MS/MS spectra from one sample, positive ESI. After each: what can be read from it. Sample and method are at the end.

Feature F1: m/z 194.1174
ms2 = [(58.066, 19.3, "C3H8N+"), (84.960, 2.8), (107.049, 2.4, "C7H7O+ (C4H9NO lost)"), (135.044, 57.2, "C8H7O2+ (C3H9N lost)"), (188.924, 2.4), (194.117, 100.0, "precursor")]
-> [M]+ of C11H16NO2; best candidate, uncertain: (4-carboxyphenyl)methyl-trimethylazanium, C[N+](C)(C)Cc1ccc(C(=O)O)cc1. It comes off at 0.0 min.
Ranked candidates for C11H16NO2 [M]+: (4-carboxyphenyl)methyl-trimethylazanium, C[N+](C)(C)Cc1ccc(C(=O)O)cc1 (0.57) | (3-carboxyphenyl)methyl-trimethylazanium, C[N+](C)(C)Cc1cccc(C(=O)O)c1 (0.06) | not listed (0.37)

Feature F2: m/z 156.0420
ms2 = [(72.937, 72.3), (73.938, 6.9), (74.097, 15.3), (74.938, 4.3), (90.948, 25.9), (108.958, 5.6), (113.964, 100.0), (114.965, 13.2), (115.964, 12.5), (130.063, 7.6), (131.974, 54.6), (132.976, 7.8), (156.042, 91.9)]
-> Reads as inorganic or metal-containing ion. This scan alone may not settle the call. It comes off at 0.0 min.

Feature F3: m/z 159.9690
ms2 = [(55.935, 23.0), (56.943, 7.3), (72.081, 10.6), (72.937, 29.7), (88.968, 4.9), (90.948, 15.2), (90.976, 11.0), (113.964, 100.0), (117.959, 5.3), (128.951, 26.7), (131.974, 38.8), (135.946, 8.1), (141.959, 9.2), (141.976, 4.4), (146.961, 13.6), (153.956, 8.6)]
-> Reads as inorganic or metal-containing ion. It comes off at 0.1 min.

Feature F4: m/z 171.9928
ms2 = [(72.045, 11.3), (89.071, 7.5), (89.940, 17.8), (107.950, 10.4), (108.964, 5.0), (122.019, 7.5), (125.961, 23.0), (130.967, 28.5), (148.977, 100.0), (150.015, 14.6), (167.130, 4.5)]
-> Reads as inorganic or metal-containing ion. It comes off at 0.2 min.

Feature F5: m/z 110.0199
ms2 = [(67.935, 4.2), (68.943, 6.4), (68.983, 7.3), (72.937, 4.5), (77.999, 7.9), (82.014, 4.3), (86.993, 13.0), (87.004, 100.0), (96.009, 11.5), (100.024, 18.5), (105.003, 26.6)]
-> Probably not a sample metabolite as such: magnesium adduct ion, MgC2H4N3O+. It comes off at 0.2 min.

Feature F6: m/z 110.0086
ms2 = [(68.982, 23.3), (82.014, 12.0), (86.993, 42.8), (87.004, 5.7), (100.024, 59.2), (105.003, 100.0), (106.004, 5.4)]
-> Probably not a sample metabolite as such: magnesium adduct ion, MgC3H4NO2+. It comes off at 0.2 min.

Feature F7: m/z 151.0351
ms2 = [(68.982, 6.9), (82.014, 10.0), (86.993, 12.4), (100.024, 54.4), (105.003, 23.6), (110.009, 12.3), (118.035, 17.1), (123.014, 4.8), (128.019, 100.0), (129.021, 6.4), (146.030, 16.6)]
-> Probably not a sample metabolite as such: magnesium adduct ion, MgC5H7N2O2+. It comes off at 0.2 min.

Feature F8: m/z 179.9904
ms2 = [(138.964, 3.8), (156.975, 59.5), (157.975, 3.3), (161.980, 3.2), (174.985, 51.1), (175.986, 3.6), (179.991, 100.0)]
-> Reads as inorganic or metal-containing ion. It comes off at 0.2 min.

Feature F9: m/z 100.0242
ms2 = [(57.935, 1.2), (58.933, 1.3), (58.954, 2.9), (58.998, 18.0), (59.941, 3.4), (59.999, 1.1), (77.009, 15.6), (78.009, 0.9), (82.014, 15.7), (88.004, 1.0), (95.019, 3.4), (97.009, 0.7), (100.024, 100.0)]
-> Probably not a sample metabolite as such: magnesium adduct ion, MgC2H6NO2+. It comes off at 0.2 min.

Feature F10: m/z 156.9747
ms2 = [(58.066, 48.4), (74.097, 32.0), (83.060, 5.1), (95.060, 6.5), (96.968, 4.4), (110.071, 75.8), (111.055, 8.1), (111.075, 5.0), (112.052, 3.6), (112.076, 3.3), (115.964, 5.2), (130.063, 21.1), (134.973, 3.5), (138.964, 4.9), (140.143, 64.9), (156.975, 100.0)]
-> No formula scored well. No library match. It comes off at 0.2 min.

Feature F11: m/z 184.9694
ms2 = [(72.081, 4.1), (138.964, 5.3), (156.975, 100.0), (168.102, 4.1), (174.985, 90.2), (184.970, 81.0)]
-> Reads as inorganic or metal-containing ion. It comes off at 0.3 min.

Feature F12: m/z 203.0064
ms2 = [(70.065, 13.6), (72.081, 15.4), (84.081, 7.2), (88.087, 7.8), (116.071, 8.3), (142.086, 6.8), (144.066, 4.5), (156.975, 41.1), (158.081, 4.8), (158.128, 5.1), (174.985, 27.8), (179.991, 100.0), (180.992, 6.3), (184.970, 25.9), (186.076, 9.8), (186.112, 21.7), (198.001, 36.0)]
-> Reads as inorganic or metal-containing ion. This scan alone may not settle the call. It comes off at 0.3 min.

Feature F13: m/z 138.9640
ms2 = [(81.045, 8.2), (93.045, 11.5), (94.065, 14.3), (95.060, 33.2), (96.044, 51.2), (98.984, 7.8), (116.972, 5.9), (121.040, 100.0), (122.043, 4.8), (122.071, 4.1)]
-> No formula scored well. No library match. It comes off at 0.3 min.

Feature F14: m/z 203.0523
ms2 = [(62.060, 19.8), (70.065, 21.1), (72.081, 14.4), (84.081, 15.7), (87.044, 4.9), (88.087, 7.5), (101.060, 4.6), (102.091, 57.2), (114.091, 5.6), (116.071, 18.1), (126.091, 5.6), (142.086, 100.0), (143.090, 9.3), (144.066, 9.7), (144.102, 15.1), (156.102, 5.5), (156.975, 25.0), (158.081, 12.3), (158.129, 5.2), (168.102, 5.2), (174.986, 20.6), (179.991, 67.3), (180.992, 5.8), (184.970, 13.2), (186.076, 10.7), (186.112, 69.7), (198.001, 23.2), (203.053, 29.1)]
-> No formula scored well. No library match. It comes off at 0.3 min.

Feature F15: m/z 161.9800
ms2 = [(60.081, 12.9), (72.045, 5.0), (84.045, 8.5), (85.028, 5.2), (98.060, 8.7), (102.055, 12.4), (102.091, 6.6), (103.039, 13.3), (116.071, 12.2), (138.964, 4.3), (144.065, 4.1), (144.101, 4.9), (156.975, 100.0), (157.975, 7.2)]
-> No formula scored well. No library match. It comes off at 0.3 min.

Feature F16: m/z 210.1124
ms2 = [(55.055, 19.2, "C4H7+"), (59.049, 4.5, "C3H7O+"), (83.049, 10.1, "C5H7O+"), (84.081, 3.7, "C5H10N+"), (86.060, 3.2, "C4H8NO+"), (87.044, 28.4, "C4H7O2+"), (94.065, 3.3, "C6H8N+"), (101.060, 36.3, "C5H9O2+"), (106.065, 4.3, "C7H8N+"), (109.076, 8.9), (110.060, 74.8, "C6H8NO+"), (123.055, 7.7), (124.039, 7.1, "C6H6NO2+ (C5H10O lost)"), (124.076, 24.3, "C7H10NO+ (C4H6O2 lost)"), (125.071, 3.4), (138.054, 3.9, "C7H8NO2+ (C4H8O lost)"), (148.075, 4.1, "C9H10NO+ (C2H6O2 lost)"), (150.054, 8.7, "C8H8NO2+ (C3H8O lost)"), (151.038, 4.0, "C8H7O3+ (C3H9N lost)"), (156.975, 4.5), (164.069, 3.1), (166.061, 15.4), (166.085, 9.6), (182.990, 4.0), (192.065, 4.6), (193.096, 4.6), (198.984, 8.6), (210.112, 100.0, "precursor")]
-> Likely formula C11H15NO3 ([M+H]+, ion C11H16NO3+). It comes off at 0.3 min.

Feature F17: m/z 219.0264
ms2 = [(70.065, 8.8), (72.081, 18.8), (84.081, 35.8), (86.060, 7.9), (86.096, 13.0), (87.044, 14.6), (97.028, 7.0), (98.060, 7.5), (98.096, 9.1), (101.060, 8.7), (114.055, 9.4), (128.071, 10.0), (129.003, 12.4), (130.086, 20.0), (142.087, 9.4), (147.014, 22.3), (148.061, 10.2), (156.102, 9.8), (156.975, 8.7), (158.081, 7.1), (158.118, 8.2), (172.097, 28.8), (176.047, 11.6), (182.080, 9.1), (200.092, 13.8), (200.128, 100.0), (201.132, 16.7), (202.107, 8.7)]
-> Fragments with one fitting formula: 114.055 C5H8NO2+, 97.028 C5H5O2+, 86.060 C4H8NO+, 70.065 C4H8N+. No formula scored well. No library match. It comes off at 0.3 min.

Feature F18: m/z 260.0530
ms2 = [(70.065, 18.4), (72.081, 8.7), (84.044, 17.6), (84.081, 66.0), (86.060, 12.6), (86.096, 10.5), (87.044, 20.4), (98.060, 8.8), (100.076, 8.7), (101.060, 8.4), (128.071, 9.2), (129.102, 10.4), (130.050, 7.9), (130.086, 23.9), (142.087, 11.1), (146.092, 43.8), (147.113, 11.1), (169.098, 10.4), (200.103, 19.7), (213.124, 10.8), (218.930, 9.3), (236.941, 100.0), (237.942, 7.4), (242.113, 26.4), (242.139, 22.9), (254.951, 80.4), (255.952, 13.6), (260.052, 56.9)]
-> Composition C8H15KNO6+; not identified further. Another ion of the same compound would help confirm this. It comes off at 0.3 min.

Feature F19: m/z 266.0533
ms2 = [(55.055, 51.8, "C4H7+"), (70.065, 40.6, "C4H8N+"), (72.081, 14.7, "C4H10N+"), (83.049, 25.8, "C5H7O+"), (84.081, 31.2, "C5H10N+"), (86.060, 21.4, "C4H8NO+"), (87.044, 34.5, "C4H7O2+"), (97.028, 10.8, "C5H5O2+"), (98.060, 19.8, "C5H8NO+"), (101.060, 100.0, "C5H9O2+"), (104.070, 18.2, "C4H10NO2+"), (104.107, 12.5), (116.071, 51.9, "C5H10NO2+"), (122.071, 31.1, "C6H8N3+"), (128.070, 12.6, "C6H10NO2+"), (130.086, 11.5, "C6H12NO2+"), (146.081, 13.4, "C6H12NO3+"), (149.071, 12.0, "C8H9N2O+"), (150.055, 78.9, "C8H8NO2+"), (150.077, 13.6), (166.062, 77.4, "C7H8N3O2+ (C2H5KO2 lost)"), (172.952, 12.9), (174.077, 24.8), (182.081, 14.6, "C9H12NO3+ (HKN2O lost)"), (212.093, 11.7), (229.116, 11.0), (230.102, 24.7), (248.113, 98.1)]
-> Ion formula probably C9H13KN3O4+. This scan alone may not settle the call. It comes off at 0.3 min.
Ranked candidates for C9H13N3O4 [M+K]+: Deoxycytidine, N=c1ccn(C2CC(O)C(CO)O2)c(O)n1 (0.18) | not listed (0.82)

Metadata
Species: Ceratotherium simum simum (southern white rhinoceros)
Mass spectrometer: Q Exactive
Study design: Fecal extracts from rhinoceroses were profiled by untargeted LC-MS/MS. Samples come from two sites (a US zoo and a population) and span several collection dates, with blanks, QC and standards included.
Sample metadata: material: feces; sex: female; health: healthy; latitude and longitude as deposited: 32.88 N, 117.23 W; method: C18 reverse phase, positive ESI, Q Exactive; setting: zoo; extract: methanol-water (1:1)
Project: SD Zoo - Rhino fecal samples 2019
